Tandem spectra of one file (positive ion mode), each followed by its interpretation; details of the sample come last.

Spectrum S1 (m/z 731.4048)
m/z=86.0972, I=27 = C5H12N+
m/z=120.0805, I=33 = C8H10N+
m/z=171.1116, I=36 = C8H15N2O2+
m/z=187.1444, I=62 = C9H19N2O2+
m/z=215.1380, I=69 = C10H19N2O3+
m/z=242.1492, I=41 = C11H20N3O3+
m/z=280.1611, I=24 = C9H22N5O5+
m/z=298.1769, I=38 = C15H20N7+
m/z=362.2113, I=31 = C24H28NO2+
m/z=370.2095, I=25
m/z=387.1650, I=27
m/z=415.2520, I=100
m/z=416.2534, I=25
m/z=472.2532, I=26
m/z=489.2829, I=52 = C28H41O7+
m/z=517.2767, I=58
m/z=518.2823, I=24
m/z=562.3214, I=22 = C28H44N5O7+
Assignment: Best ion formula, uncertain: C35H55N8O9+. This scan alone may not settle the call. Observed at 4.1 min.

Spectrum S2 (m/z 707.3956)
m/z=120.0802, I=24 = C8H10N+
m/z=136.0754, I=28 = C8H10NO+
m/z=143.1185, I=38 = C7H15N2O+
m/z=159.0919, I=26 = C10H11N2+
m/z=171.1111, I=76
m/z=187.1072, I=22 = C8H15N2O3+
m/z=215.1355, I=24
m/z=239.1745, I=21 = C13H23N2O2+
m/z=243.1328, I=100 = C11H19N2O4+
m/z=265.1153, I=26
m/z=284.1945, I=68 = C12H24N6O2+•
m/z=285.1958, I=22
m/z=295.1662, I=50 = C16H19N6+
m/z=342.2007, I=21 = C16H28N3O5+
m/z=385.2391, I=24
m/z=406.1983, I=28 = C22H30O7+•
m/z=413.2387, I=67
m/z=477.2341, I=21 = C23H33N4O7+
Assignment: Tentatively CC(C)CC(N)C(=O)NC(C(=O)NC(CCC(=O)O)C(=O)NC(C)C(=O)NC(CC(C)C)C(=O)NC(Cc1ccc(O)cc1)C(=O)O)C(C)C or a related isomer (C34H54N6O10, [M+H]+). Observed at 4.1 min.

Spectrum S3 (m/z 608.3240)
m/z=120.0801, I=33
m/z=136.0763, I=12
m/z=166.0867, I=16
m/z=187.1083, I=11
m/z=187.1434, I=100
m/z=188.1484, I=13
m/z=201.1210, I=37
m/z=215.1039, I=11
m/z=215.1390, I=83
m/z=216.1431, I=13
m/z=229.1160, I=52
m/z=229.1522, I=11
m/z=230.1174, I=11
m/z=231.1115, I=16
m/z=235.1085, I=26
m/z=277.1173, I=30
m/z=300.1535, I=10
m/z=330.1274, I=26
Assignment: Small ions: 120.0801 C8H10N+. Often a marker: 120.0801 (phenylalanine immonium); isomers are possible. Observed at 3.9 min.

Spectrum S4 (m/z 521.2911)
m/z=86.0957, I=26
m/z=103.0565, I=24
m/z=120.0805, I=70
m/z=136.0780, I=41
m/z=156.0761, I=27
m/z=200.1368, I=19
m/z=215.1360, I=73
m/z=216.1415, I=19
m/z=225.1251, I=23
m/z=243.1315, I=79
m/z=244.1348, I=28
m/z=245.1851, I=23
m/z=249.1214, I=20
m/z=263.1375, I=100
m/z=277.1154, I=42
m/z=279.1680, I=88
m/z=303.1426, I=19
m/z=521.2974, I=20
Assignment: Small ions: 156.0761 C6H10N3O2+, 120.0805 C8H10N+, 86.0957 C5H12N+. Often a marker: 120.0805 (phenylalanine immonium), 86.0957 (leucine or isoleucine immonium); isomers are possible. Observed at 4.2 min.

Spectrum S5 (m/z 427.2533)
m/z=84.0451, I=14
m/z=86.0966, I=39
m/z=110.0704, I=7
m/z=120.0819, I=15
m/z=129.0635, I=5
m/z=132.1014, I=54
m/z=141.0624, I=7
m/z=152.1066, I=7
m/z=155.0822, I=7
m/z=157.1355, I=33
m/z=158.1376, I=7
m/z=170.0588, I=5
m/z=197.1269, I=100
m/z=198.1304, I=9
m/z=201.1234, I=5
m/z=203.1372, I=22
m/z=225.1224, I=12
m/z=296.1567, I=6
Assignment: Best ion formula, uncertain: C20H35N4O6+. This scan alone may not settle the call. Observed at 4.0 min.

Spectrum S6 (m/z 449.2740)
m/z=86.0950, I=44
m/z=120.0807, I=88 = C8H10N+
m/z=129.1035, I=25
m/z=136.0761, I=13 = C8H10NO+
m/z=143.1177, I=100 = C7H15N2O+
m/z=159.0886, I=43
m/z=166.0854, I=33 = C9H12NO2+
m/z=167.0834, I=16
m/z=170.0608, I=40
m/z=186.0961, I=12
m/z=197.1281, I=21 = C10H17N2O2+
m/z=263.1404, I=25
m/z=279.1696, I=17 = C15H23N2O3+
m/z=284.1956, I=17 = C14H26N3O3+
m/z=301.1145, I=24
m/z=302.1471, I=41
m/z=303.1484, I=12
m/z=344.1511, I=12
Assignment: Ion C23H37N4O5+, likely [M+H]+ of C23H36N4O5; structure open. This scan alone may not settle the call. Observed at 4.2 min.

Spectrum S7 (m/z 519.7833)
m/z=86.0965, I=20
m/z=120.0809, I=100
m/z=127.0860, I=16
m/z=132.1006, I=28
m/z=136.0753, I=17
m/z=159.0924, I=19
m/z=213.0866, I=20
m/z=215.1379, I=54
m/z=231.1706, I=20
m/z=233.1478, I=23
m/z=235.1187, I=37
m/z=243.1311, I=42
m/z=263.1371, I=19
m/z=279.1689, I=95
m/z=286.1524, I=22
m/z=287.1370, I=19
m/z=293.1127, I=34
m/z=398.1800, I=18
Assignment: Small ions: 136.0753 C8H10NO+, 127.0860 C6H11N2O+, 120.0809 C8H10N+, 86.0965 C5H12N+. Often a marker: 136.0753 (tyrosine immonium), 120.0809 (phenylalanine immonium), 86.0965 (leucine or isoleucine immonium); isomers are possible. Observed at 4.1 min.

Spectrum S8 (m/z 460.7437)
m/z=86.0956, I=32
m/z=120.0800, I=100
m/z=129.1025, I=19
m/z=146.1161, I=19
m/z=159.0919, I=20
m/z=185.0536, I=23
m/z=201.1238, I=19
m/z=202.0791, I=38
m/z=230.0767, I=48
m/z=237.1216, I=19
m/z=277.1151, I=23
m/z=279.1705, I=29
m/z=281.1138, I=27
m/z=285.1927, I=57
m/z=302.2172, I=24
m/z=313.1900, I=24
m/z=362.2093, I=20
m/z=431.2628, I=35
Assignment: Small ions: 129.1025 C6H13N2O+, 120.0800 C8H10N+, 86.0956 C5H12N+. Often a marker: 120.0800 (phenylalanine immonium); isomers are possible. Observed at 4.1 min.

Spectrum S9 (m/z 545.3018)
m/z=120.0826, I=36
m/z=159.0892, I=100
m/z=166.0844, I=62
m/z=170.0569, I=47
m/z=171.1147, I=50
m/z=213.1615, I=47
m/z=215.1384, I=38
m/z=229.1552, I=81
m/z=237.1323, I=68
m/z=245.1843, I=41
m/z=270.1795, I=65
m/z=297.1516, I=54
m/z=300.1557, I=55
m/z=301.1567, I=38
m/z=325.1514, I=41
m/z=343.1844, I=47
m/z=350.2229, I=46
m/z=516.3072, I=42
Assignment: No confident match or formula. Observed at 4.1 min.

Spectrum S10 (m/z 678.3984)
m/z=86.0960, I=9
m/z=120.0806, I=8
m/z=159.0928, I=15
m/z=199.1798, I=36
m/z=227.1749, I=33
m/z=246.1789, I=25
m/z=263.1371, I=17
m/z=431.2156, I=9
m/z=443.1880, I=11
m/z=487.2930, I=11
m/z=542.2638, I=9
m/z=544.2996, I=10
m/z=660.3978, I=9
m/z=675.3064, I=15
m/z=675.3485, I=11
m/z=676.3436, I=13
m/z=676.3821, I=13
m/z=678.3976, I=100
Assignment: Small ions: 120.0806 C8H10N+, 86.0960 C5H12N+. Often a marker: 120.0806 (phenylalanine immonium), 86.0960 (leucine or isoleucine immonium); isomers are possible. Observed at 4.1 min.

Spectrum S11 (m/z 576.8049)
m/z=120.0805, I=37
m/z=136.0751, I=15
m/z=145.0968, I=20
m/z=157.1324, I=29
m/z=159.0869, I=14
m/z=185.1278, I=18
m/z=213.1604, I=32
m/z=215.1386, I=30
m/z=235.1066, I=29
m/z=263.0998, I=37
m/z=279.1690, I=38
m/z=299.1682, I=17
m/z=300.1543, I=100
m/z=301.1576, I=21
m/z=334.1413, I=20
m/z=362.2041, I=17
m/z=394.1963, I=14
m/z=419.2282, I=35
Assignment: Small ions: 145.0968 C6H13N2O2+, 136.0751 C8H10NO+, 120.0805 C8H10N+. Often a marker: 120.0805 (phenylalanine immonium); isomers are possible. Observed at 4.2 min.

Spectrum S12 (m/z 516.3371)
m/z=84.0450, I=26 = C4H6NO+
m/z=104.0523, I=21
m/z=110.0722, I=22
m/z=120.0801, I=91 = C8H10N+
m/z=129.1016, I=100 = C6H13N2O+
m/z=132.1014, I=32 = C6H14NO2+
m/z=136.0752, I=23 = C8H10NO+
m/z=143.1170, I=67 = C7H15N2O+
m/z=159.0891, I=29
m/z=171.1108, I=31
m/z=187.1440, I=30 = C9H19N2O2+
m/z=197.1288, I=35 = C10H17N2O2+
m/z=201.1205, I=27
m/z=215.1390, I=63 = C10H19N2O3+
m/z=231.1023, I=23
m/z=254.1474, I=26
m/z=287.1348, I=37 = C11H19N4O5+
m/z=355.2797, I=21
Assignment: Best ion formula, uncertain: C24H46N5O7+. This scan alone may not settle the call. Observed at 4.1 min.

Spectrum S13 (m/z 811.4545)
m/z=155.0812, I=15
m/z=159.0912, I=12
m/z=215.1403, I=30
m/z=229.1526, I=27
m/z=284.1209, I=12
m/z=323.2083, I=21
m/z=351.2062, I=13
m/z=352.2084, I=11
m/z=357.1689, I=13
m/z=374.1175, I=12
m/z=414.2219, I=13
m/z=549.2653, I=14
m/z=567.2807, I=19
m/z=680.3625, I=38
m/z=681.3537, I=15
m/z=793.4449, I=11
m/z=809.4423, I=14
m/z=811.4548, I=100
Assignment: Mass differences fit H2O to 793.4449. Small ions: 159.0912 C10H11N2+, 155.0812 C7H11N2O2+. Often a marker: 159.0912 (tryptophan immonium); isomers are possible. Observed at 4.0 min.

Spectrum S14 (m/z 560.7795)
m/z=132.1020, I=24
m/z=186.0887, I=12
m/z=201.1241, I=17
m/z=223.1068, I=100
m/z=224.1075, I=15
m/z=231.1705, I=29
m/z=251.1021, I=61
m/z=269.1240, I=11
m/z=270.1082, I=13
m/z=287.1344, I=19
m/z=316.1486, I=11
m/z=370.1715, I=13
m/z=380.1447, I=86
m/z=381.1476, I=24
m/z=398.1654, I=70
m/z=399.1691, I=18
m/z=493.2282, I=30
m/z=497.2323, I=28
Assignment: Small ions: 132.1020 C6H14NO2+. Observed at 4.1 min.

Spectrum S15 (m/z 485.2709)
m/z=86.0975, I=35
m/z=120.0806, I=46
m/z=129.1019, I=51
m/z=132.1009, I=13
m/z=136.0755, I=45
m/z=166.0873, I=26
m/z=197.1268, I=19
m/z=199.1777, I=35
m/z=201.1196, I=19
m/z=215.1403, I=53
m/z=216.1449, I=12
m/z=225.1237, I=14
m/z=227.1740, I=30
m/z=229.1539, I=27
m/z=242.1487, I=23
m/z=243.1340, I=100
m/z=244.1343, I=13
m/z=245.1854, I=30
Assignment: Small ions: 136.0755 C8H10NO+, 129.1019 C6H13N2O+, 120.0806 C8H10N+. Often a marker: 136.0755 (tyrosine immonium), 120.0806 (phenylalanine immonium); isomers are possible. Observed at 3.8 min.

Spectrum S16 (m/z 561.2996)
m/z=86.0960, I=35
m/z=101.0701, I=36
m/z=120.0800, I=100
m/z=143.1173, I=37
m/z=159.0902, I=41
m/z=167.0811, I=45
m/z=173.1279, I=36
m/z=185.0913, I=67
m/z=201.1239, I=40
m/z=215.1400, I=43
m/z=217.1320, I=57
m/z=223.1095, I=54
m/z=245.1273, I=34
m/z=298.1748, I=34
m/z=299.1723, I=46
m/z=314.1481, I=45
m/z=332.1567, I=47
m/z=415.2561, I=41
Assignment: Small ions: 173.1279 C8H17N2O2+, 167.0811 C8H11N2O2+, 143.1173 C7H15N2O+, 120.0800 C8H10N+, 101.0701 C4H9N2O+, 86.0960 C5H12N+. Often a marker: 120.0800 (phenylalanine immonium), 86.0960 (leucine or isoleucine immonium); isomers are possible. Tentative formulas, best first: C25H42N6NaO7+, score 0.08. Observed at 3.9 min.

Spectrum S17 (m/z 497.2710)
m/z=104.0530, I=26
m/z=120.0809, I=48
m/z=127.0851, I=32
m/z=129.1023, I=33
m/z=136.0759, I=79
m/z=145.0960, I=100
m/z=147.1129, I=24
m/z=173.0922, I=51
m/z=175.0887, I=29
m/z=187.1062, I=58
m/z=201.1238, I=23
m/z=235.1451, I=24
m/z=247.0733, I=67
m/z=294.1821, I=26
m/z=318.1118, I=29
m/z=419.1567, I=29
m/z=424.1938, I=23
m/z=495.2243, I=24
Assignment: Small ions: 173.0922 C7H13N2O3+, 147.1129 C6H15N2O2+, 136.0759 C8H10NO+, 129.1023 C6H13N2O+, 120.0809 C8H10N+. Often a marker: 136.0759 (tyrosine immonium), 120.0809 (phenylalanine immonium); isomers are possible. Observed at 3.9 min.

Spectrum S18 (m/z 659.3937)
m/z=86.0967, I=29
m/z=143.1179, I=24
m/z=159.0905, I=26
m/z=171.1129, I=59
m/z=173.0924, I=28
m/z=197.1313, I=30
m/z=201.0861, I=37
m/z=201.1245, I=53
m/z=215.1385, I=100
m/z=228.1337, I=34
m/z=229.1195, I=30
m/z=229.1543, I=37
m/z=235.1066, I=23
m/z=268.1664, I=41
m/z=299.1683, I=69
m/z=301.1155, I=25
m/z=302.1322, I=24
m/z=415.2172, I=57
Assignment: Small ions: 171.1129 C8H15N2O2+, 143.1179 C7H15N2O+, 86.0967 C5H12N+. Often a marker: 86.0967 (leucine or isoleucine immonium); isomers are possible. Observed at 3.9 min.

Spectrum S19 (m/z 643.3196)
m/z=86.0966, I=9 = C5H12N+
m/z=115.0878, I=15
m/z=159.0909, I=26 = C10H11N2+
m/z=188.0696, I=32 = C11H10NO2+
m/z=201.1253, I=8
m/z=205.0961, I=29 = C11H13N2O2+
m/z=229.1516, I=12
m/z=264.0991, I=10 = C13H10N7+
m/z=283.1393, I=20 = C12H19N4O4+
m/z=302.1122, I=7 = C15H16N3O4+
m/z=309.1188, I=19 = C13H17N4O5+
m/z=318.1803, I=29 = C17H24N3O3+
m/z=326.1457, I=100 = C13H20N5O5+
m/z=327.1454, I=13
m/z=394.2083, I=9 = C18H28N5O5+
m/z=396.2207, I=13
m/z=403.1651, I=7 = C24H23N2O4+
m/z=439.2282, I=12 = C19H31N6O6+
Assignment: Best ion formula, uncertain: C30H43N8O8+. Observed at 4.1 min.

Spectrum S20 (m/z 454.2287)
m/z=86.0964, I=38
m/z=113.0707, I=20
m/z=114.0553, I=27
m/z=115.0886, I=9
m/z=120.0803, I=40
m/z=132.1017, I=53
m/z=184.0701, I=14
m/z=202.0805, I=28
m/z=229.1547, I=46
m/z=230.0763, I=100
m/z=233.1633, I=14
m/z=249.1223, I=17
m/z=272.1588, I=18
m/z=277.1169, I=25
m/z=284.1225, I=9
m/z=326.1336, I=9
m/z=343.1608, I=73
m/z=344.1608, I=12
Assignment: Small ions: 132.1017 C6H14NO2+, 120.0803 C8H10N+, 114.0553 C5H8NO2+, 113.0707 C5H9N2O+, 86.0964 C5H12N+. Often a marker: 120.0803 (phenylalanine immonium), 86.0964 (leucine or isoleucine immonium); isomers are possible. Observed at 4.1 min.

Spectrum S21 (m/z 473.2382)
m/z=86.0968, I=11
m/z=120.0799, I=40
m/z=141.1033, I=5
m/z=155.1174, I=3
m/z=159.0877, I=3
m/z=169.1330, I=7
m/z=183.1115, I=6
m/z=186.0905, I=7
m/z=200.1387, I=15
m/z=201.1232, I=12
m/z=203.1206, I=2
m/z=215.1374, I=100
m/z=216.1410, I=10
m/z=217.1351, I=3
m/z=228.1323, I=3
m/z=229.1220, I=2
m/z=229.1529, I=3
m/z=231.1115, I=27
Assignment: The ion is C24H33N4O6+. Observed at 4.0 min.

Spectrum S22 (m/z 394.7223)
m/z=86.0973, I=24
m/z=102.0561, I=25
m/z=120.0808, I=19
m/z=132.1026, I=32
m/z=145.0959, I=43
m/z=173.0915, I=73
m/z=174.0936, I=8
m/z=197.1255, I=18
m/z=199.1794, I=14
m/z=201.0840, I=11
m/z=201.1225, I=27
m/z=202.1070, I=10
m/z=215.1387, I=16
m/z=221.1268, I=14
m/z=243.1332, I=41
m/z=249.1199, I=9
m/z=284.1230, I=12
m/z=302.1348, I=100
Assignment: Small ions: 173.0915 C7H13N2O3+, 120.0808 C8H10N+. Often a marker: 120.0808 (phenylalanine immonium); isomers are possible. Observed at 4.1 min.

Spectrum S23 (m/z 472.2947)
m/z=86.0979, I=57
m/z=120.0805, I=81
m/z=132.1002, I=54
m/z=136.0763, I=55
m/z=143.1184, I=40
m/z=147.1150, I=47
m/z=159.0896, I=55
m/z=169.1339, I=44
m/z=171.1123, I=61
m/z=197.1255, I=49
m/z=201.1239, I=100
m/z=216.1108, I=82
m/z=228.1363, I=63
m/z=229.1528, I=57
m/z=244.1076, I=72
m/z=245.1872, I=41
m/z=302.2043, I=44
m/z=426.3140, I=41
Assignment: Small ions: 171.1123 C8H15N2O2+, 120.0805 C8H10N+. Often a marker: 120.0805 (phenylalanine immonium); isomers are possible. Observed at 4.2 min.

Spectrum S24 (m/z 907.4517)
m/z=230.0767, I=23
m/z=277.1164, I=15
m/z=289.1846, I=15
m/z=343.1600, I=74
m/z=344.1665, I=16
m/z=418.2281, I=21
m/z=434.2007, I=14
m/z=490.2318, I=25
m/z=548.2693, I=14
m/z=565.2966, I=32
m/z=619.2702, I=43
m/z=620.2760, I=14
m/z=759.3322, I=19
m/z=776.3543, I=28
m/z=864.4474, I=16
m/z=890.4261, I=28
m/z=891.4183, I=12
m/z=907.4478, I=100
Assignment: Mass differences fit NH3 to 890.4261, HNCO to 864.4474. Observed at 4.1 min.

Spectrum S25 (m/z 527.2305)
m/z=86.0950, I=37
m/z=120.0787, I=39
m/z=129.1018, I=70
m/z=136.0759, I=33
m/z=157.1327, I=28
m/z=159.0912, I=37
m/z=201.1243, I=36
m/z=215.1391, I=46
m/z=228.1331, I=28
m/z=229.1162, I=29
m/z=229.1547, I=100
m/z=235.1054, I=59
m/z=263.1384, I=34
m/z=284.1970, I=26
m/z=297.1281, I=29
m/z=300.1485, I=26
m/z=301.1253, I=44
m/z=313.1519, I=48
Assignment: Small ions: 159.0912 C10H11N2+, 136.0759 C8H10NO+, 129.1018 C6H13N2O+. Often a marker: 159.0912 (tryptophan immonium), 136.0759 (tyrosine immonium); isomers are possible. Observed at 3.9 min.

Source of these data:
Organism or sample type: Homo sapiens
MS platform: maXis
Clinical group: cystic fibrosis
Method: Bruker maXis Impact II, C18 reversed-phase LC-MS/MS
Material: sputum
Extract: ethyl acetate and methanol
Study: Longitudinal CF Sputum Samples
